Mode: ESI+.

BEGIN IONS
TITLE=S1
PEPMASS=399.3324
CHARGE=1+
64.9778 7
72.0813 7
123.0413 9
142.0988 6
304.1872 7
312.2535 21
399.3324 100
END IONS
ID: C21H43N4O3+; most likely C21H42N4O3 as [M+H]+. No structure assigned. This scan alone may not settle the call. Retention time: 4.2 min.

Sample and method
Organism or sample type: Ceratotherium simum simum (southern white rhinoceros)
Acquired on: Q Exactive
Latitude and longitude as deposited: 32.88 N, 117.23 W
Method: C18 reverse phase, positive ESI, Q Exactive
Setting: zoo
Extract: methanol-water (1:1)
Sex: female
Material: feces
Health: healthy
Data set: SD Zoo - Rhino fecal samples 2019
